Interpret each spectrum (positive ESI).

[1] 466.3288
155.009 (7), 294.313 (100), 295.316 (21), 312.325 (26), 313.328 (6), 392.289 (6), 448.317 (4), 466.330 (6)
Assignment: Tentative composition C23H49NO6P+. A better scan would help confirm this. It comes off at 6.7 min.

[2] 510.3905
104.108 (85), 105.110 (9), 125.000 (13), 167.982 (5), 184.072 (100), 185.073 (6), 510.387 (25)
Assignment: Composition C26H57NO6P+; not identified further. A better scan would help confirm this. It comes off at 6.7 min.
Fragment ions: 104.108 = C5H14NO+ | 125.000 = C2H6O4P+ | 184.072 = C5H15NO4P+ | 510.387 = precursor

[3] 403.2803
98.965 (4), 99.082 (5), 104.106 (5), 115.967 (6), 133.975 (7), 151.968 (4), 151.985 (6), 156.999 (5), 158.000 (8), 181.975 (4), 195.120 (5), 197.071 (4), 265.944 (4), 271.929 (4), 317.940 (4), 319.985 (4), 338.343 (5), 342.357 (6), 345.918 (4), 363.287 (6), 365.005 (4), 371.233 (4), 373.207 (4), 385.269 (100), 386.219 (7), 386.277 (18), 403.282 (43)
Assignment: Tentative composition C20H39N2O6+. It comes off at 7.5 min.
Fragment ions: 385.269 = C20H37N2O5+ | 403.282 = precursor
Candidates for C20H38N2O6 [M+H]+, with the chance of each: Broussonetine I, CC(=O)N1CCCCC1C(O)C(O)CCCCCCC1NC(CO)C(O)C1O (0.20) | CC(=O)N1C(CO)C(O)C(O)C1CCCCCCC(O)C(O)C1CCCCN1 (0.09) | none of these (0.71)

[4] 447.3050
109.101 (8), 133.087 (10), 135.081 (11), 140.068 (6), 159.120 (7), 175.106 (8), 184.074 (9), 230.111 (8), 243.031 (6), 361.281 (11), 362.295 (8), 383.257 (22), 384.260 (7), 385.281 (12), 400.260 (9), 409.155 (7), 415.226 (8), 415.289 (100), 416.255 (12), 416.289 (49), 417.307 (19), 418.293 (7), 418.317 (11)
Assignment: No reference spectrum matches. No confident formula. By mass alone: 135.081 C9H11O+, 109.101 C8H13+. It comes off at 7.8 min.

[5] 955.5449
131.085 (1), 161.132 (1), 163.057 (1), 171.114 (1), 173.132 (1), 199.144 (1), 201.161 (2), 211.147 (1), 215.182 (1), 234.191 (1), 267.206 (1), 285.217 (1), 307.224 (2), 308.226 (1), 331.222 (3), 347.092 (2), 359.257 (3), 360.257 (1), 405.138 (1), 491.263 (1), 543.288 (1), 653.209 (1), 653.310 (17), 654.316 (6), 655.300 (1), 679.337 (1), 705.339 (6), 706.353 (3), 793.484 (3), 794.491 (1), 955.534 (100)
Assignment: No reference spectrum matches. No confident formula. By mass alone: 173.132 C13H17+, 161.132 C12H17+. It comes off at 7.9 min.

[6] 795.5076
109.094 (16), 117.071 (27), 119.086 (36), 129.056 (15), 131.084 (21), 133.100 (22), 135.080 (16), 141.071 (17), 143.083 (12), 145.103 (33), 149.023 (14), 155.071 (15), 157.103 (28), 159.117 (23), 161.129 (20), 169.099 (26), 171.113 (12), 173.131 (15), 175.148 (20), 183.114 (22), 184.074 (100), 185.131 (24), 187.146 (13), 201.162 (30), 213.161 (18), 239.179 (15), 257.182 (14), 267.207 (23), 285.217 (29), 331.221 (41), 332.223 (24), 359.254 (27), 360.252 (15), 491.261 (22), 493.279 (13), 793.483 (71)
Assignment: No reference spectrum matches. No confident formula. By mass alone: 171.113 C8H15N2O2+, 161.129 C7H17N2O2+, 159.117 C12H15+, 155.071 C8H11O3+, 135.080 C9H11O+, 119.086 C9H11+. It comes off at 8.4 min.

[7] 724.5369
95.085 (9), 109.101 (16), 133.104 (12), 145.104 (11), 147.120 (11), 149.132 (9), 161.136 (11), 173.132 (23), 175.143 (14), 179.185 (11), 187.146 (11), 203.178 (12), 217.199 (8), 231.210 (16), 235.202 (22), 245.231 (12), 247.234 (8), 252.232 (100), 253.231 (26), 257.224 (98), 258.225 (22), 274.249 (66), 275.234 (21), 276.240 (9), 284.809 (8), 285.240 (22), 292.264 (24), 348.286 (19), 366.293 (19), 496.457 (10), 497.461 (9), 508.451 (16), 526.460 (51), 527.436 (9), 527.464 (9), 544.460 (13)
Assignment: Tentative composition C41H74NO9+. A better scan would help confirm this. It comes off at 8.4 min.

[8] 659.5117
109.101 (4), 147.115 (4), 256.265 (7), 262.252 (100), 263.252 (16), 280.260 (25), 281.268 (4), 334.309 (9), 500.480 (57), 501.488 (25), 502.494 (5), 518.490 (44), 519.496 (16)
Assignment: Composition C36H72N2O6P+; not identified further. A better scan would help confirm this. It comes off at 8.7 min.

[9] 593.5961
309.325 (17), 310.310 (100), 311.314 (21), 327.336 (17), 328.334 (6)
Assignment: Tentative composition C38H77N2O2+. A better scan would help confirm this. It comes off at 9.6 min.
Fragment ions: 310.310 = C20H40NO+ | 327.336 = C20H43N2O+
Candidates for C38H76N2O2 [M+H]+, with the chance of each: CCCCCCCCCCCCCCCCCC(=O)NCCNC(=O)CCCCCCCCCCCCCCCCC (0.32) | CC(C)CCCCCCCCCCCCCCC(=O)NCCNC(=O)CCCCCCCCCCCCCCC(C)C (0.03) | none of these (0.65)

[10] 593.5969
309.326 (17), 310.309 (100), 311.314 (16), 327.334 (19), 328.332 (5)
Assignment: Tentative composition C38H77N2O2+. A better scan would help confirm this. It comes off at 9.6 min.

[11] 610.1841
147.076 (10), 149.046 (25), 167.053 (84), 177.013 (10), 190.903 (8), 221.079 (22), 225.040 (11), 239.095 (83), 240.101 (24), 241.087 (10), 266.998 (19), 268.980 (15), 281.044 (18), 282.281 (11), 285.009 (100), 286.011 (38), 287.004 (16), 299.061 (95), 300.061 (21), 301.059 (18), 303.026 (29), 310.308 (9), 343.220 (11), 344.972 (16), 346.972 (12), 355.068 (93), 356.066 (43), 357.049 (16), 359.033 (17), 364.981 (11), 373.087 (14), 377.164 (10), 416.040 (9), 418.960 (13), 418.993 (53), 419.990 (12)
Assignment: Likely siloxane background ion. It comes off at 10.1 min.

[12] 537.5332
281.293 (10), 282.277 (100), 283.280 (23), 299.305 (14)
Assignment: Tentative composition C34H69N2O2+. A better scan would help confirm this. It comes off at 10.4 min.

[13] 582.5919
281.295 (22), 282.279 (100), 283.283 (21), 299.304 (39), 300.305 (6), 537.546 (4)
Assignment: [M+NH4]+ of C36H72N2O2; a weak lead is N-[2-(hexadecanoylamino)ethyl]octadecanamide, CCCCCCCCCCCCCCCCCC(=O)NCCNC(=O)CCCCCCCCCCCCCCC or something close to it. A better scan would help confirm this. It comes off at 10.5 min.
Fragment ions: 281.295 = C18H37N2+ | 282.279 = C18H36NO+
Candidates for C36H72N2O2 [M+NH4]+, with the chance of each: N-[2-(hexadecanoylamino)ethyl]octadecanamide, CCCCCCCCCCCCCCCCCC(=O)NCCNC(=O)CCCCCCCCCCCCCCC (0.67) | none of these (0.33)

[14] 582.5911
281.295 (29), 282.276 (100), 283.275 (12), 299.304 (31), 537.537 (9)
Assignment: Tentative composition C36H76N3O2+. Some main peaks are unassigned, so the spectrum may be mixed. It comes off at 10.5 min.

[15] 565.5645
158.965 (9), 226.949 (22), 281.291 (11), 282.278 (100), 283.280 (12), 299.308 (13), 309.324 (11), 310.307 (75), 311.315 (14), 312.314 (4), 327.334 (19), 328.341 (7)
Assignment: Composition C36H73N2O2+; not identified further. A better scan would help confirm this. It comes off at 11.5 min.

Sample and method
Study organism: Coral
Acquired on: Q Exactive
Material: whole coral
Data set: Coral Organelles
